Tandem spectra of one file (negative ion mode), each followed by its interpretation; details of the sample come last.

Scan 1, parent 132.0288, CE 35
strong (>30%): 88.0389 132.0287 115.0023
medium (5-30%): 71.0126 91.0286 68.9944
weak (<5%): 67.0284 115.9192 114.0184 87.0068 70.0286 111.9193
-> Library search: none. No confident formula. Neutral losses: NH3 to 115.0023, CO2 to 88.0389. Fragments with one fitting formula: 115.0023 C4H3O4-, 71.0126 C3H3O2-. It comes off at 23.2 min.

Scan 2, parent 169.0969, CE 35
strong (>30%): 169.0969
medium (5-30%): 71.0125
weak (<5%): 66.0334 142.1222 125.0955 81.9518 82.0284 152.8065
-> Best ion formula, uncertain: C8H13N2O2-. The call may need more than this one scan. It comes off at 23.2 min.

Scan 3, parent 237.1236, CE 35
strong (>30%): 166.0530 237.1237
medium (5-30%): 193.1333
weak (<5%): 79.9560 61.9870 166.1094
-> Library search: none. Tentative formulas, best first: C12H17N2O3- (77% of fragment height). Top candidate: [M-H]- of C12H18N2O3. Neutral losses: CO2 to 193.1333. It comes off at 23.2 min.

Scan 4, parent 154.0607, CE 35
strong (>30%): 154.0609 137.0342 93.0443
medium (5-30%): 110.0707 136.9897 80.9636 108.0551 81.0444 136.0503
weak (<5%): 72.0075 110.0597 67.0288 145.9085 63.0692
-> Best ion formula, uncertain: C6H8N3O2-. The call may need more than this one scan. It comes off at 23.2 min.

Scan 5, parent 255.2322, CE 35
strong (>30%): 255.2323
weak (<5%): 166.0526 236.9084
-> Ion C16H31O2-, likely [M-H]- of C16H32O2; structure open. It comes off at 23.3 min.

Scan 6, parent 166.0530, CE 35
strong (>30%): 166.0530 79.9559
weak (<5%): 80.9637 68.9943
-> Likely inorganic or metal-containing ion. This scan alone may not settle the call. Confidence 0.78. It comes off at 23.4 min.

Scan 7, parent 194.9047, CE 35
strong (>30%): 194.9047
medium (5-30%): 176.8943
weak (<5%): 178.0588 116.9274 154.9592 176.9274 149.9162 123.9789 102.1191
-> Likely inorganic or metal-containing ion. Confidence 0.80. It comes off at 23.4 min.

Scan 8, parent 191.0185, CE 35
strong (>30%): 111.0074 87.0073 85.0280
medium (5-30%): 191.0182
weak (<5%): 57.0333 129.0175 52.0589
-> Best ion formula, uncertain: C6H7O7-. The call may need more than this one scan. It comes off at 23.4 min.

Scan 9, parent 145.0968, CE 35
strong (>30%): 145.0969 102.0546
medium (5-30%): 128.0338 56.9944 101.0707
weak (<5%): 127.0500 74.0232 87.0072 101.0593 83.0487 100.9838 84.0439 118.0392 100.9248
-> Best ion formula, uncertain: C6H13N2O2-. The call may need more than this one scan. It comes off at 23.5 min.

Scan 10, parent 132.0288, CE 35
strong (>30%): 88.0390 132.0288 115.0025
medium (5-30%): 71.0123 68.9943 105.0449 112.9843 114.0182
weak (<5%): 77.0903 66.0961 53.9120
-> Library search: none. No confident formula. Neutral losses: NH3 to 115.0025, CO2 to 88.0390. Fragments with one fitting formula: 115.0025 C4H3O4-. It comes off at 23.6 min.

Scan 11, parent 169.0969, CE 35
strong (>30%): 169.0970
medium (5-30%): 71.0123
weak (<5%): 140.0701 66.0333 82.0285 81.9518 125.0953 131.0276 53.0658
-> Best ion formula, uncertain: C8H13N2O2-. The call may need more than this one scan. It comes off at 23.6 min.

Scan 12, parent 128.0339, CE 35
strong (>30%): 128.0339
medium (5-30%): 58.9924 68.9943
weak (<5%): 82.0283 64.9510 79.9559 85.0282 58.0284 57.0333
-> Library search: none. No confident formula. Neutral losses: HNCO to 85.0282, CH2O2 to 82.0283. Fragments with one fitting formula: 57.0333 C3H5O-. It comes off at 23.6 min.

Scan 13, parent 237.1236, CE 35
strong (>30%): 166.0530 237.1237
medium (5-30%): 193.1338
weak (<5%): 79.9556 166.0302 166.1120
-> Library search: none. Tentative formulas, best first: C12H17N2O3- (83% of fragment height). Top candidate: [M-H]- of C12H18N2O3. It comes off at 23.6 min.

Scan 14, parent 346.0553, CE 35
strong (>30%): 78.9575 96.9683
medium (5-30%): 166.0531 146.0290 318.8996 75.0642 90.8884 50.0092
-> Tentatively adenosine 5'-monophosphate, Nc1ncnc2c1ncn2C1OC(COP(=O)(O)O)C(O)C1O (C10H14N5O7P, [M-H]-). Much of the strong signal is not assigned to this ion. It comes off at 23.8 min.

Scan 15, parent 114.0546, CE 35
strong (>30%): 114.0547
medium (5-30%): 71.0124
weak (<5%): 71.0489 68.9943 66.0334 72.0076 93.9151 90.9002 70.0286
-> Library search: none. No confident formula. Neutral losses: HNCO to 71.0489. Fragments with one fitting formula: 70.0286 C3H4NO-. It comes off at 24.0 min.

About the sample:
Sample origin: Saccharomyces cerevisiae
Instrument: Thermo Q Exactive Orbitrap
Extract: 80% methanol
Genotype: wild type
Material: yeast cells
Medium: yeast Synthetic Complete Medium
Dataset: A pathogenic role for histone H3 copper reductase activity in a yeast model of Friedreich’s Ataxia
